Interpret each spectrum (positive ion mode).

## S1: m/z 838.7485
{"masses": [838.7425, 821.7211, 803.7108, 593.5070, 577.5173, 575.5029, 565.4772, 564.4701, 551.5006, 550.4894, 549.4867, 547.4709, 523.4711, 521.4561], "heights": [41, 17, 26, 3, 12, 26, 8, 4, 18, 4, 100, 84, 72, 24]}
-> Ion C51H100NO7+, likely [M+NH4]+ of C51H96O7; structure open. Class: Glycerolipids. (p = 0.93). Elutes at 9.0 min.
Annotated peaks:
- 838.7425 C51H100NO7+ precursor
- 821.7211 C51H97O7+ (loss of NH3)
- 803.7108 C51H95O6+ (loss of H2O + NH3)
- 577.5173 C37H69O4+
- 551.5006 C35H67O4+
- 549.4867 C35H65O4+
- 523.4711 C33H63O4+
- 521.4561 C33H61O4+

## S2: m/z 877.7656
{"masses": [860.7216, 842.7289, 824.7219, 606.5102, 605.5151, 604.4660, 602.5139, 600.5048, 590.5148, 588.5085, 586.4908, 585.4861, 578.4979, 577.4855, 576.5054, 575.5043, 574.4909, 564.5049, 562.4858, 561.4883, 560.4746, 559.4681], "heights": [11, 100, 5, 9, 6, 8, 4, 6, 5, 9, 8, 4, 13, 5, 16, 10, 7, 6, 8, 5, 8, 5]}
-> Best ion formula, uncertain: C53H101N2O7+. Another ion of the same compound would help confirm this. (p = 0.61). Elutes at 9.0 min.
Annotated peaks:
- 842.7289 C53H96NO6+ (loss of H2O + NH3)
- 606.5102 C37H68NO5+
- 602.5139 C38H68NO4+
- 590.5148 C37H68NO4+
- 585.4861 C33H65N2O6+
- 578.4979 C32H68NO7+
- 577.4855 C36H65O5+
- 564.5049 C35H66NO4+
- 562.4858 C35H64NO4+
- 559.4681 C31H63N2O6+

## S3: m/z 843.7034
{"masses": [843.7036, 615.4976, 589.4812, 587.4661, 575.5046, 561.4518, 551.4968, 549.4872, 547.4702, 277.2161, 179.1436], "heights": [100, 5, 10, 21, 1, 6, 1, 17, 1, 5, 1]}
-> Best ion formula, uncertain: C51H96NaO7+. Elutes at 9.0 min.
Annotated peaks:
- 843.7036 C51H96NaO7+ precursor
- 615.4976 C37H68NaO5+
- 587.4661 C35H64NaO5+

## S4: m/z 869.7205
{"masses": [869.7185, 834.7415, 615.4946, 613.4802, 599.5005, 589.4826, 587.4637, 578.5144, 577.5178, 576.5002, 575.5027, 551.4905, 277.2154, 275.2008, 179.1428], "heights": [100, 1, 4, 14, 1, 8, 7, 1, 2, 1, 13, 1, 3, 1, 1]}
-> Best ion formula, uncertain: C55H97O7+. Elutes at 9.0 min.
Annotated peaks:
- 869.7185 C55H97O7+ precursor
- 615.4946 C39H67O5+
- 613.4802 C39H65O5+
- 589.4826 C37H65O5+
- 587.4637 C37H63O5+
- 577.5178 C37H69O4+
- 575.5027 C37H67O4+
- 277.2154 C18H29O2+
- 275.2008 C18H27O2+
- 179.1428 C12H19O+

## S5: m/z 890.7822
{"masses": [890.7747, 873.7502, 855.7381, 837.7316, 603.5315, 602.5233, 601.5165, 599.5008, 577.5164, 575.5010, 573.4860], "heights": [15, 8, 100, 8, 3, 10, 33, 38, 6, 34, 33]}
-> Best ion formula, uncertain: C55H104NO7+. Elutes at 9.0 min.
Annotated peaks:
- 890.7747 C55H104NO7+ precursor
- 873.7502 C55H101O7+ (loss of NH3)
- 855.7381 C55H99O6+ (loss of H2O + NH3)
- 837.7316 C55H97O5+ (loss of 2 H2O + NH3)
- 601.5165 C39H69O4+
- 577.5164 C37H69O4+
- 575.5010 C37H67O4+
- 573.4860 C37H65O4+

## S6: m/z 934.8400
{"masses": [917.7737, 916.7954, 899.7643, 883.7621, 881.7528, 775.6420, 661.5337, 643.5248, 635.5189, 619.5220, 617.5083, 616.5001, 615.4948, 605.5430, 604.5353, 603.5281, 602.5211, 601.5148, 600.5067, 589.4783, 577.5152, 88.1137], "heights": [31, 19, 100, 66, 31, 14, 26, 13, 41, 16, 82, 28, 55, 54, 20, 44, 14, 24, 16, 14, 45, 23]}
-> Fragments with one fitting formula: 88.1137 C5H14N+. Elutes at 9.1 min.

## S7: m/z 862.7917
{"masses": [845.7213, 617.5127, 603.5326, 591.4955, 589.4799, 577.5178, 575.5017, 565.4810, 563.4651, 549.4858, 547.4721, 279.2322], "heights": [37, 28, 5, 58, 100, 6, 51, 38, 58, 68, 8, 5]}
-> Best ion formula, uncertain: C54H104NO6+. (p = 0.70). Elutes at 9.1 min.
Annotated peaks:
- 603.5326 C39H71O4+
- 591.4955 C37H67O5+
- 577.5178 C37H69O4+
- 575.5017 C37H67O4+
- 565.4810 C35H65O5+
- 563.4651 C35H63O5+
- 549.4858 C35H65O4+
- 547.4721 C35H63O4+
- 279.2322 C18H31O2+

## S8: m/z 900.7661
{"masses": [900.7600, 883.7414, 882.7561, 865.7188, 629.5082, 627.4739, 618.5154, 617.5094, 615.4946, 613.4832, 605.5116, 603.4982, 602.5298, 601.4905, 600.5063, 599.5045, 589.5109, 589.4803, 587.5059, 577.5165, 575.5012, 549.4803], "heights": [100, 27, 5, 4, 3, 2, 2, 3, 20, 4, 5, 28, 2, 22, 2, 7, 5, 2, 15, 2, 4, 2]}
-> Best ion formula, uncertain: C56H102NO7+. (p = 0.89). Elutes at 9.1 min.
Annotated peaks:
- 900.7600 C56H102NO7+ precursor
- 883.7414 C56H99O7+ (loss of NH3)
- 882.7561 C56H100NO6+ (loss of H2O)
- 618.5154 C38H68NO5+
- 615.4946 C39H67O5+
- 613.4832 C39H65O5+
- 605.5116 C38H69O5+
- 603.4982 C38H67O5+
- 599.5045 C39H67O4+
- 589.4803 C37H65O5+
- 587.5059 C38H67O4+
- 577.5165 C37H69O4+
- 575.5012 C37H67O4+

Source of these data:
Organism: Homo sapiens
Method: positive ion mode
Time: 7 days
Dose: 1 uM
Material: white adipose tissue
Study: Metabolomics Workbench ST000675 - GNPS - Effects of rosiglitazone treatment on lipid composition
